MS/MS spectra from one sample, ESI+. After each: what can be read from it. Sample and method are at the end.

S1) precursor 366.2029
60.0448  7 (C2H6NO+); 69.0702  4 (C5H9+); 70.0654  16 (C4H8N+); 72.0810  8 (C4H10N+); 84.0445  7 (C4H6NO+); 84.0809  11 (C5H10N+); 86.0965  68 (C5H12N+); 87.0553  7 (C3H7N2O+); 87.0998  3; 104.1070  5 (C5H14NO+); 109.0648  4; 110.0714  6 (C5H8N3+); 116.0705  5 (C5H10NO2+); 120.0808  20 (C8H10N+); 128.1070  8 (C7H14NO+); 129.1021  7 (C6H13N2O+); 130.0501  3; 132.1019  6 (C6H14NO2+); 136.0757  8 (C8H10NO+); 137.0456  4; 146.1176  3; 148.0756  5 (C9H10NO+); 152.0567  15; 153.0410  3; 166.0863  10 (C9H12NO2+); 173.1285  100 (C8H17N2O2+); 174.1322  4; 194.0810  4; 201.1233  19 (C9H17N2O3+); 207.1134  6 (C11H15N2O2+)
ID: Tentatively Ser-Leu-Phe, CC(C)CC(NC(=O)C(N)CO)C(=O)NC(Cc1ccccc1)C(=O)O or a related isomer (C18H27N3O5, [M+H]+). Likely class: Polypeptides. Estimated probability 0.52. Retention 2.1 min.
Ranked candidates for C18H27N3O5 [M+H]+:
Ser-Leu-Phe, CC(C)CC(NC(=O)C(N)CO)C(=O)NC(Cc1ccccc1)C(=O)O, p=26%
Ser-Ile-Phe, CCC(C)C(NC(=O)C(N)CO)C(=O)NC(Cc1ccccc1)C(=O)O, p=7%
none of these, p=67%

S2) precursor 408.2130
69.0701  5 (C5H9+); 70.0654  26 (C4H8N+); 72.0810  11 (C4H10N+); 84.0444  21 (C4H6NO+); 84.0808  8 (C5H10N+); 86.0964  100 (C5H12N+); 87.0996  3; 88.0392  3; 102.0549  21 (C4H8NO2+); 104.1069  3; 110.0712  10 (C5H8N3+); 116.0705  7 (C5H10NO2+); 120.0807  80 (C8H10N+); 121.0841  3; 129.0657  25 (C5H9N2O2+); 129.1021  6 (C6H13N2O+); 130.0499  4; 132.1018  6 (C6H14NO2+); 136.0758  4; 156.0766  4; 166.0862  90 (C9H12NO2+); 170.1174  9 (C9H16NO2+); 197.1283  49 (C10H17N2O2+); 215.1391  93 (C10H19N2O3+); 216.1423  4; 225.1234  10 (C11H17N2O3+); 231.1132  3; 243.1337  14 (C11H19N2O4+)
ID: Tentatively Glu-Ile-Phe, CCC(C)C(NC(=O)C(N)CCC(=O)O)C(=O)NC(Cc1ccccc1)C(=O)O or a related isomer (C20H29N3O6, [M+H]+). Likely class: Polypeptides. Estimated probability 0.53. Retention 2.0 min.
Ranked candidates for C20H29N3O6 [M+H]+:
Glu-Leu-Phe, CC(C)CC(NC(=O)C(N)CCC(=O)O)C(=O)NC(Cc1ccccc1)C(=O)O, p=30%
Glu-Ile-Phe, CCC(C)C(NC(=O)C(N)CCC(=O)O)C(=O)NC(Cc1ccccc1)C(=O)O, p=28%
none of these, p=42%

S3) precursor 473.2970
69.0702  3; 70.0654  26 (C4H8N+); 72.0810  66 (C4H10N+); 84.0444  6 (C4H6NO+); 84.0808  7 (C5H10N+); 86.0964  100 (C5H12N+); 87.0997  6; 102.0548  6 (C4H8NO2+); 110.0714  3; 118.0861  4 (C5H12NO2+); 120.0806  5 (C8H10N+); 129.0654  5 (C5H9N2O2+); 129.1021  7 (C6H13N2O+); 132.1018  6 (C6H14NO2+); 143.1178  4 (C7H15N2O+); 183.1490  5 (C10H19N2O+); 185.1649  5 (C10H21N2O+); 197.1283  9 (C10H17N2O2+); 201.1232  4; 211.1439  4; 215.1391  27 (C10H19N2O3+); 225.1233  4; 231.1702  20 (C11H23N2O3+); 242.1497  14 (C11H20N3O3+); 243.1329  13 (C11H19N2O4+); 263.1383  3; 313.2224  3; 360.1907  4 (C19H26N3O4+)
ID: Ion C22H41N4O7+, likely [M+H]+ of C22H40N4O7; structure open. Estimated probability 0.71. Retention 2.2 min.

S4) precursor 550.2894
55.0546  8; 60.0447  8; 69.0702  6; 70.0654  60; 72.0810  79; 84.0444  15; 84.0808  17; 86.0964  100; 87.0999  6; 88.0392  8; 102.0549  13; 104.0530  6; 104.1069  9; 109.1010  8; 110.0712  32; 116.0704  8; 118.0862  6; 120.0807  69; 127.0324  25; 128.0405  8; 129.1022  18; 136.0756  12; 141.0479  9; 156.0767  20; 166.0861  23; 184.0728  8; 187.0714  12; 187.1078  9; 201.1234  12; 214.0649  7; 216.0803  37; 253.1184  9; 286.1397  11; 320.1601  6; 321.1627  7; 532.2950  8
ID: Small ions: 136.0756 C8H10NO+, 120.0807 C8H10N+, 118.0862 C5H12NO2+, 116.0704 C5H10NO2+, 109.1010 C8H13+, 104.1069 C5H14NO+, 102.0549 C4H8NO2+, 88.0392 C3H6NO2+, 86.0964 C5H12N+, 84.0808 C5H10N+, 84.0444 C4H6NO+, 72.0810 C4H10N+, 70.0654 C4H8N+, 69.0702 C5H9+, 60.0447 C2H6NO+, 55.0546 C4H7+. Commonly read as 120.0807 (phenylalanine immonium), 84.0808 (lysine or pipecolate immonium), 70.0654 (proline immonium), though other structures fit. Formula candidates: C31H40N3O6+, score 0.18. Retention 2.2 min.

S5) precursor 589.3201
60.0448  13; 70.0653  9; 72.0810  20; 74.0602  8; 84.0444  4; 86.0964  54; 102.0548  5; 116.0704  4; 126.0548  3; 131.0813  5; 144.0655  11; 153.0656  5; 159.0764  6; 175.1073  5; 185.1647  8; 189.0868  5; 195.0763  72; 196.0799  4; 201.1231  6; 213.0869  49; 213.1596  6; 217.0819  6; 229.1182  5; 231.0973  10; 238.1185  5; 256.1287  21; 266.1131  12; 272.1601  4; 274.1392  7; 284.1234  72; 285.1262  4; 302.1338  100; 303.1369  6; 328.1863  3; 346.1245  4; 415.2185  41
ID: Small ions: 159.0764 C6H11N2O3+, 144.0655 C6H10NO3+, 131.0813 C5H11N2O2+, 86.0964 C5H12N+, 74.0602 C3H8NO+, 72.0810 C4H10N+, 70.0653 C4H8N+, 60.0448 C2H6NO+. Commonly read as 86.0964 (leucine or isoleucine immonium), though other structures fit. Retention 2.0 min.

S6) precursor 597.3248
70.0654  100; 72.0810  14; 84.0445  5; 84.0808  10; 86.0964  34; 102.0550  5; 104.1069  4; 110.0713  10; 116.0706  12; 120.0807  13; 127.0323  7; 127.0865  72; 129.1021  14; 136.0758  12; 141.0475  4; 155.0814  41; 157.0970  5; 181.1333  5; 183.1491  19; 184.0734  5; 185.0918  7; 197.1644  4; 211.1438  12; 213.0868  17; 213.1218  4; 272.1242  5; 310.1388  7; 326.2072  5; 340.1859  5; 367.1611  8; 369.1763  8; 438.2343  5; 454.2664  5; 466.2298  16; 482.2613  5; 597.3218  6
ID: Small ions: 155.0814 C7H11N2O2+, 136.0758 C8H10NO+, 120.0807 C8H10N+, 116.0706 C5H10NO2+, 102.0550 C4H8NO2+, 86.0964 C5H12N+, 84.0808 C5H10N+, 84.0445 C4H6NO+, 72.0810 C4H10N+, 70.0654 C4H8N+. Commonly read as 70.0654 (proline immonium), though other structures fit. Retention 2.1 min.

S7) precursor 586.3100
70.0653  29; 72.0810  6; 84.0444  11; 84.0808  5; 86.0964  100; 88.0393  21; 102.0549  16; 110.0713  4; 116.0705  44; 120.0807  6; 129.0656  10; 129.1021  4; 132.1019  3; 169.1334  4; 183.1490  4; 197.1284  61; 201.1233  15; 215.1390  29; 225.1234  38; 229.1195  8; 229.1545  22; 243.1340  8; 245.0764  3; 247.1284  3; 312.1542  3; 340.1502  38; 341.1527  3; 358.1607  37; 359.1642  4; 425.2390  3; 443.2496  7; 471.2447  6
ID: Small ions: 129.0656 C5H9N2O2+, 120.0807 C8H10N+, 116.0705 C5H10NO2+, 102.0549 C4H8NO2+, 88.0393 C3H6NO2+, 86.0964 C5H12N+, 84.0808 C5H10N+, 84.0444 C4H6NO+, 72.0810 C4H10N+, 70.0653 C4H8N+. Commonly read as 70.0653 (proline immonium), though other structures fit. Retention 2.2 min.

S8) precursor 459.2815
70.0654  15 (C4H8N+); 72.0810  48 (C4H10N+); 84.0444  3; 84.0808  3; 86.0964  100 (C5H12N+); 87.0997  4; 116.0705  5 (C5H10NO2+); 120.0806  3; 130.0498  5 (C5H8NO3+); 132.1018  5 (C6H14NO2+); 147.0762  4; 159.0916  5 (C10H11N2+); 187.1076  32 (C8H15N2O3+); 201.1232  24 (C9H17N2O3+); 215.1027  23 (C9H15N2O4+); 215.1356  3; 229.1182  19 (C10H17N2O4+); 231.1702  12 (C11H23N2O3+); 245.1856  15 (C12H25N2O3+); 328.1859  6 (C15H26N3O5+)
ID: Tentatively CCC(C)C(N)C(=O)NC(CC(C)C)C(=O)NC(CC(=O)O)C(=O)NC(C(=O)O)C(C)C or a related isomer (C21H38N4O7, [M+H]+). Likely class: Polypeptides. Estimated probability 0.52. Retention 2.2 min.

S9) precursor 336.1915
75.0555  15 (C2H7N2O+); 86.0965  36 (C5H12N+); 120.0807  35 (C8H10N+); 136.0617  16; 143.1179  100 (C7H15N2O+); 144.1215  3; 148.0617  10; 166.0862  26 (C9H12NO2+); 171.1127  14 (C8H15N2O2+); 177.1021  5 (C10H13N2O+); 204.1244  30
ID: Tentatively Gly-Leu-Phe, CC(C)CC(NC(=O)CN)C(=O)NC(Cc1ccccc1)C(=O)O or a related isomer (C17H25N3O4, [M+H]+). Estimated probability 0.52. Retention 2.1 min.
Ranked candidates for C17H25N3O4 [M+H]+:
Gly-Ile-Phe, CCC(C)C(NC(=O)CN)C(=O)NC(Cc1ccccc1)C(=O)O, p=22%
Gly-Leu-Phe, CC(C)CC(NC(=O)CN)C(=O)NC(Cc1ccccc1)C(=O)O, p=19%
none of these, p=59%

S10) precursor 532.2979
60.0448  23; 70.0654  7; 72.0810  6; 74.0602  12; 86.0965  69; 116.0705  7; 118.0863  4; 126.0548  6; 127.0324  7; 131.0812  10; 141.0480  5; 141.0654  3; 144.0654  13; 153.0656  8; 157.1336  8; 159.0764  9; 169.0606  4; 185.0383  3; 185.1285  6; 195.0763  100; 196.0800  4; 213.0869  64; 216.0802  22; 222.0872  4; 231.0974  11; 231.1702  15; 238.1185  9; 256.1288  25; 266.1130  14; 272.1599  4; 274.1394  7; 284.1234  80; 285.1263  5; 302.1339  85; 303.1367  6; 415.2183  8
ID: Ion formula probably C22H46NO13+. A better scan would help confirm this. Much of the strong signal is not assigned to this ion. Retention 2.1 min.

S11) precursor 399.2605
70.0654  10 (C4H8N+); 72.0810  5 (C4H10N+); 86.0964  100 (C5H12N+); 104.1069  5 (C5H14NO+); 110.0712  3; 116.0705  26 (C5H10NO2+); 143.1178  22 (C7H15N2O+); 171.1127  16 (C8H15N2O2+); 188.0705  4 (C11H10NO2+); 229.1546  9 (C11H21N2O3+); 239.1753  3; 284.1962  6 (C14H26N3O3+)
ID: Tentatively Ile-Gly-Leu-Pro, CCC(C)C(N)C(=O)NCC(=O)NC(CC(C)C)C(=O)N1CCCC1C(=O)O or a related isomer (C19H34N4O5, [M+H]+). Estimated probability 0.52. Retention 2.1 min.

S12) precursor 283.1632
69.0702  7 (C5H9+); 70.0654  21 (C4H8N+); 72.0810  8 (C4H10N+); 73.0286  11 (C3H5O2+); 80.0495  9 (C5H6N+); 81.0699  6 (C6H9+); 84.0446  11 (C4H6NO+); 84.0808  37 (C5H10N+); 86.0965  29 (C5H12N+); 87.0443  7 (C4H7O2+); 89.0597  90; 109.0649  7 (C7H9O+); 109.1012  10 (C8H13+); 110.0713  12; 120.0808  14 (C8H10N+); 124.0760  8 (C7H10NO+); 127.0325  10; 128.0401  8; 130.0863  13 (C6H12NO2+); 133.0859  37; 141.0479  8; 146.0963  34 (C10H12N+); 148.1120  38 (C10H14N+); 187.1233  8 (C12H15N2+); 188.1069  11 (C12H14NO+); 205.1338  20 (C12H17N2O+); 209.1285  12 (C11H17N2O2+); 216.0802  16; 220.1334  44 (C13H18NO2+); 222.1483  9 (C13H20NO2+); 223.9703  19; 239.1481  11; 251.1385  29 (C13H19N2O3+); 265.1918  8; 265.9810  21; 283.1659  100 (C14H23N2O4+ precursor)
ID: Ion formula probably C14H23N2O4+. A better scan would help confirm this. Estimated probability 0.67. Retention 2.0 min.

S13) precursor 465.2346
70.0654  16 (C4H8N+); 72.0810  6 (C4H10N+); 84.0444  6 (C4H6NO+); 84.0808  5 (C5H10N+); 86.0965  100 (C5H12N+); 102.0549  6 (C4H8NO2+); 110.0713  5 (C5H8N3+); 116.0705  3; 120.0807  59 (C8H10N+); 121.0841  3; 129.1022  3; 136.0757  6 (C8H10NO+); 141.0658  8 (C6H9N2O2+); 143.1179  15 (C7H15N2O+); 159.0765  12 (C6H11N2O3+); 166.0862  13 (C9H12NO2+); 171.1127  7 (C8H15N2O2+); 187.0713  19 (C7H11N2O4+); 201.1231  4 (C9H17N2O3+); 231.1126  3; 277.1178  5 (C14H17N2O4+); 279.1697  14 (C15H23N2O3+); 300.1547  4 (C13H22N3O5+)
ID: Ion formula probably C22H33N4O7+. Estimated probability 0.59. Retention 2.1 min.

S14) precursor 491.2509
56.0499  4; 69.0702  4 (C5H9+); 70.0654  35 (C4H8N+); 72.0810  11 (C4H10N+); 84.0444  3; 84.0808  7 (C5H10N+); 86.0965  100 (C5H12N+); 87.0996  4; 104.0527  11; 109.0646  4; 110.0271  4; 110.0713  5 (C5H8N3+); 116.0705  8 (C5H10NO2+); 120.0807  21 (C8H10N+); 129.1020  4 (C6H13N2O+); 136.0755  4; 156.0767  3; 159.0918  3; 166.0862  3; 171.0766  3; 183.1490  3; 185.0920  11 (C8H13N2O3+); 188.0704  6 (C11H10NO2+); 196.0602  6 (C9H10NO4+); 201.1235  8 (C9H17N2O3+); 213.0869  14 (C9H13N2O4+); 229.1190  6 (C10H17N2O4+); 229.1540  4 (C11H21N2O3+); 235.1077  5 (C12H15N2O3+); 263.1019  4; 263.1404  7; 326.1711  5 (C15H24N3O5+); 491.2537  3 (C24H35N4O7+ precursor)
ID: Ion C24H35N4O7+, likely [M+H]+ of C24H34N4O7; structure open. Estimated probability 0.83. Retention 2.2 min.
Ranked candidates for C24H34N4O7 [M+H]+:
CCC(C)C(NC(=O)C(N)CC(=O)O)C(=O)N1CCCC1C(=O)NC(Cc1ccccc1)C(=O)O, p=7%
CC(C)CC(N)C(=O)NC(CC(=O)O)C(=O)N1CCCC1C(=O)NC(Cc1ccccc1)C(=O)O (in silico), p=3%
none of these, p=90%

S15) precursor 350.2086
67.0546  4 (C5H7+); 69.0701  2 (C5H9+); 70.0654  15 (C4H8N+); 72.0810  4 (C4H10N+); 79.0544  3 (C6H7+); 81.0336  4 (C5H5O+); 81.0700  3 (C6H9+); 83.0604  5 (C4H7N2+); 84.0445  4 (C4H6NO+); 84.0808  8 (C5H10N+); 86.0965  25 (C5H12N+); 88.0393  2 (C3H6NO2+); 91.0542  3 (C7H7+); 93.0699  3 (C7H9+); 95.0603  8 (C5H7N2+); 95.0854  2 (C7H11+); 109.0649  3 (C7H9O+); 110.0713  30 (C5H8N3+); 112.0867  3 (C5H10N3+); 116.0705  8 (C5H10NO2+); 120.0807  9 (C8H10N+); 129.1021  4 (C6H13N2O+); 131.0603  3 (C8H7N2+); 136.0618  21; 137.0458  24; 156.0768  12 (C6H10N3O2+); 157.1336  8 (C8H17N2O+); 165.0909  4 (C10H13O2+); 259.1801  21 (C16H23N2O+); 286.1908  22 (C17H24N3O+); 288.1261  2; 289.1905  4 (C17H25N2O2+); 304.2012  36 (C17H26N3O2+); 306.2171  3 (C17H28N3O2+); 332.1964  10 (C18H26N3O3+); 350.2075  100 (C18H28N3O4+ precursor)
ID: Ion C18H28N3O4+, likely [M+H]+ of C18H27N3O4; structure open. A better scan would help confirm this. Estimated probability 0.75. Retention 2.1 min.
Ranked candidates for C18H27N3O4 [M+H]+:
Ala-Ile-Phe, CCC(C)C(NC(=O)C(C)N)C(=O)NC(Cc1ccccc1)C(=O)O, p=6%
Leu-Ala-Phe, CC(C)CC(N)C(=O)NC(C)C(=O)NC(Cc1ccccc1)C(=O)O, p=4%
none of these, p=90%

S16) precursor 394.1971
70.0654  4; 86.0964  36 (C5H12N+); 88.0392  5 (C3H6NO2+); 120.0807  42 (C8H10N+); 121.0841  4; 141.1021  8 (C7H13N2O+); 156.1019  11 (C8H14NO2+); 166.0861  13 (C9H12NO2+); 183.1127  6 (C9H15N2O2+); 201.1232  100 (C9H17N2O3+); 202.1265  4; 229.1181  11 (C10H17N2O4+)
ID: Tentatively Asp-Ile-Phe, CCC(C)C(NC(=O)C(N)CC(=O)O)C(=O)NC(Cc1ccccc1)C(=O)O or a related isomer (C19H27N3O6, [M+H]+). Likely class: Polypeptides. Estimated probability 0.52. Retention 2.1 min.
Ranked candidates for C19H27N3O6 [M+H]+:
Asp-Ile-Phe, CCC(C)C(NC(=O)C(N)CC(=O)O)C(=O)NC(Cc1ccccc1)C(=O)O, p=52%
Asp-Leu-Phe, CC(C)CC(NC(=O)C(N)CC(=O)O)C(=O)NC(Cc1ccccc1)C(=O)O, p=7%
none of these, p=41%

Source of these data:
Source given for the study: environmental samples
Mass spectrometer: Q Exactive
Preparation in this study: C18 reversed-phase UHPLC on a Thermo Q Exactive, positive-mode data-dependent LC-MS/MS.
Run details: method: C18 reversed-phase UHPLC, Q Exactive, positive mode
Dataset: EMP 500 Metabolomics
